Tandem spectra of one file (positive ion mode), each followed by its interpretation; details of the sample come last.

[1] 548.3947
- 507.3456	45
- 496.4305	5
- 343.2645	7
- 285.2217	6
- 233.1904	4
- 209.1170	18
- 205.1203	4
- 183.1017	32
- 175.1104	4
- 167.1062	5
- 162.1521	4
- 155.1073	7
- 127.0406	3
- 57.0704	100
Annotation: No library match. No confident formula. Small ions: 155.1073 C9H15O2+, 57.0704 C4H9+. Elutes at 5.9 min.

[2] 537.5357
- 537.5366	5 = C34H69N2O2+ (precursor)
- 299.3053	25 = C18H39N2O+
- 283.2828	12
- 282.2786	100 = C18H36NO+
- 281.2950	32 = C18H37N2+
- 57.0705	5 = C4H9+
Annotation: [M+H]+ of C34H68N2O2; a weak lead is N-[2-(hexadecanoylamino)ethyl]hexadecanamide, CCCCCCCCCCCCCCCC(=O)NCCNC(=O)CCCCCCCCCCCCCCC or something close to it. Likely class: Fatty Acyls. Confidence 0.68. Elutes at 5.8 min.
Ranked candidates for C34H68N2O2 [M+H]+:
N-[2-(hexadecanoylamino)ethyl]hexadecanamide, CCCCCCCCCCCCCCCC(=O)NCCNC(=O)CCCCCCCCCCCCCCC (0.68)
none of these (0.32)

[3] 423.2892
- 396.2973	16
- 395.2950	100 = C27H39O2+ (CO lost)
- 80.9481	5
- 57.0704	23 = C4H9+
Annotation: Best ion formula, uncertain: C28H39O3+. Confidence 0.82. Elutes at 5.8 min.

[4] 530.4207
- 492.4074	5 = C30H54NO4+ (C3H2 lost)
- 468.3561	17
- 467.3526	100 = C31H47O3+ (C2H9NO lost)
- 382.2827	11
- 381.2791	71
- 325.2161	5
- 285.2218	4 = C20H29O+
- 255.1385	3
- 195.1382	22 = C12H19O2+
- 167.1436	5 = C11H19O+
- 151.1481	4 = C11H19+
- 149.1328	4 = C11H17+
- 109.1013	7 = C8H13+
- 95.0857	4
- 71.0859	6 = C5H11+
- 57.0704	70 = C4H9+
Annotation: C33H56NO4+; most likely C33H52O4 as [M+NH4]+. No structure assigned. Confidence 0.88. Elutes at 5.9 min.

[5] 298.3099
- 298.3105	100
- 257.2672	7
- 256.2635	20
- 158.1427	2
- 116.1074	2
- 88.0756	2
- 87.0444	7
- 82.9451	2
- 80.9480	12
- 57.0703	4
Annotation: The ion is C19H40NO+. This scan alone may not settle the call. Elutes at 5.9 min.

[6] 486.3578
- 423.2884	33 = C28H39O3+ (C2H9NO lost)
- 396.2977	11
- 395.2952	100 = C27H39O2+ (C3H9NO2 lost)
- 382.2824	6
- 381.2798	6 = C26H37O2+
- 339.2320	6 = C23H31O2+
- 285.2220	3
- 283.1685	4
- 57.0704	41 = C4H9+
Annotation: C30H48NO4+; most likely C30H44O4 as [M+NH4]+. No structure assigned. Confidence 0.74. Elutes at 5.8 min.

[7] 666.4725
- 613.4280	27 = C41H57O4+ (2 H2O + NH3 lost)
- 558.3677	19
- 557.3636	76
- 527.3543	14
- 473.3074	7
- 471.2903	51
- 443.2561	4
- 442.2844	5
- 441.2794	5
- 415.2242	4
- 375.2315	4 = C26H31O2+
- 330.0131	4
- 306.8945	4
- 262.1913	4
- 241.7859	4
- 195.1382	24 = C12H19O2+
- 177.1280	4
- 175.1330	5 = C9H19O3+
- 167.1425	5 = C11H19O+
- 167.1071	5 = C10H15O2+
- 117.0913	18 = C6H13O2+
- 115.0753	7 = C6H11O2+
- 109.1014	9 = C8H13+
- 95.0852	4
- 87.0442	4 = C4H7O2+
- 80.9479	4
- 60.0529	3
- 59.0496	83 = C3H7O+
- 57.0704	100 = C4H9+
- 57.0340	17 = C3H5O+
Annotation: Best ion formula, uncertain: C41H64NO6+. This scan alone may not settle the call. Confidence 0.62. Elutes at 5.9 min.

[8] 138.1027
- 138.1025	100 = C7H12N3+ (precursor)
- 131.9743	1
- 122.0966	1
- 122.0001	1
- 121.1019	1
- 121.0762	5 = C7H9N2+ (NH3 lost)
- 121.0396	5
- 120.0555	1
- 113.9638	3
- 111.0918	3 = C6H11N2+ (HCN lost)
- 111.0556	7
- 110.0968	1
- 110.0778	1
- 110.0717	4 = C5H8N3+ (C2H4 lost)
- 109.0762	2 = C6H9N2+ (CH3N lost)
- 98.0964	3 = C6H12N+ (CN2 lost)
- 98.0714	1 = C4H8N3+ (C3H4 lost)
- 98.0600	3
- 97.0761	9 = C5H9N2+ (C2H3N lost)
- 97.0400	2
- 96.0809	3 = C6H10N+ (CH2N2 lost)
- 96.0555	2 = C4H6N3+ (C3H6 lost)
- 95.0602	2 = C5H7N2+ (C2H5N lost)
- 94.0650	3 = C6H8N+ (CH4N2 lost)
- 93.0695	1
- 82.0654	1 = C5H8N+ (C2H4N2 lost)
- 80.9482	9
- 80.0496	1 = C5H6N+ (C2H6N2 lost)
- 72.9375	1
- 70.0653	1 = C4H8N+ (C3H4N2 lost)
- 70.0293	1
- 69.0450	1 = C3H5N2+ (C4H7N lost)
- 68.0498	1 = C4H6N+ (C3H6N2 lost)
- 57.0452	1 = C2H5N2+ (C5H7N lost)
- 56.9426	1
- 56.0500	7 = C3H6N+ (C4H6N2 lost)
Annotation: Best ion formula, uncertain: C7H12N3+. Confidence 0.80. Elutes at 5.9 min.

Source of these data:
Source given for the study: environmental samples
Mass spectrometer: Q Exactive
Preparation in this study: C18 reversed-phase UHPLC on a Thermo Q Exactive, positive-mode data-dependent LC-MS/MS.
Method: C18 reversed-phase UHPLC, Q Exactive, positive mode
Dataset: EMP 500 Metabolomics
Accession: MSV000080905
